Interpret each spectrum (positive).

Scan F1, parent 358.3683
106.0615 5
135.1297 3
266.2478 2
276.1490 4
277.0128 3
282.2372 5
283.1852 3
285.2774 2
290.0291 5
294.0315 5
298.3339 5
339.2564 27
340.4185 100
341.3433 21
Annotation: Composition C22H48NO2+; not identified further. tR 33.5 min.

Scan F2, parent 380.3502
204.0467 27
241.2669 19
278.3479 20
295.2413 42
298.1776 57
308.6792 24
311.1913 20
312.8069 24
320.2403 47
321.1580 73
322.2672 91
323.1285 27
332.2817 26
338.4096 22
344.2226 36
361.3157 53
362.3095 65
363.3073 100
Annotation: Tentative composition C22H47NNaO2+. This ion alone may not settle the call. Some main peaks are unassigned, so the spectrum may be mixed. tR 33.5 min.

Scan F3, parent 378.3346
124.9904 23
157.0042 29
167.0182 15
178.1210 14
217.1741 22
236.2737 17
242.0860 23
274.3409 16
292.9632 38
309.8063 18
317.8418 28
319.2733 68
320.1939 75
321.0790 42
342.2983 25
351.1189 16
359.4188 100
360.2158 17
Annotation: Tentative composition C22H45NNaO2+. This ion alone may not settle the call. Some main peaks are unassigned, so the spectrum may be mixed. tR 33.5 min.

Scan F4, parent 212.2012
72.0806 98 C4H10N+
86.0960 100 C5H12N+
100.1370 7
123.0657 3
136.0895 12
138.0795 3
141.1208 16
152.1662 19
153.0921 6
154.0506 6
169.2023 6
180.1737 4
195.2192 10
Annotation: Tentative composition C13H26NO+. Confidence 0.88. tR 33.5 min.

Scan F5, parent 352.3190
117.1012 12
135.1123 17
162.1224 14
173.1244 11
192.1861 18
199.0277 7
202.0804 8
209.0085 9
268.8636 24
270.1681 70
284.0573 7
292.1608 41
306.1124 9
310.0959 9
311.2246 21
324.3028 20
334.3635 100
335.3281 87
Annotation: Tentative composition C20H43NNaO2+. This ion alone may not settle the call. Some main peaks are unassigned, so the spectrum may be mixed. tR 33.5 min.

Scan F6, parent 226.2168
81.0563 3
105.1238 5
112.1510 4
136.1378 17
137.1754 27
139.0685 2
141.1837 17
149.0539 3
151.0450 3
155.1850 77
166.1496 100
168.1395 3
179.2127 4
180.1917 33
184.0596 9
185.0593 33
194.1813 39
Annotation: Tentative composition C14H28NO+. A better scan would help confirm this. Some main peaks are unassigned, so the spectrum may be mixed. tR 33.5 min.

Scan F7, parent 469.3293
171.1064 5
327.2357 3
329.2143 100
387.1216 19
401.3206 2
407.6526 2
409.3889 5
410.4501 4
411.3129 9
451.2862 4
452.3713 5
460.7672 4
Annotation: Composition C28H46NaO4+; not identified further. A better scan would help confirm this. tR 33.6 min.

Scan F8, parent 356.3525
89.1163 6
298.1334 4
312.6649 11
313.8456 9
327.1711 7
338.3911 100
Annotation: Composition C22H46NO2+; not identified further. Some main peaks are unassigned, so the spectrum may be mixed. tR 33.6 min.

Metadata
Organism or sample type: Homo sapiens
Acquired on: LTQ Orbitrap Velos
Preparation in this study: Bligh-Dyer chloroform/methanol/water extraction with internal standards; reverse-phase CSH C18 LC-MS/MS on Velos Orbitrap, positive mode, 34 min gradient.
Treatment: viral protein E plasmid
Strain: HEK293T
Material: cells
Time: 48 h
Dataset: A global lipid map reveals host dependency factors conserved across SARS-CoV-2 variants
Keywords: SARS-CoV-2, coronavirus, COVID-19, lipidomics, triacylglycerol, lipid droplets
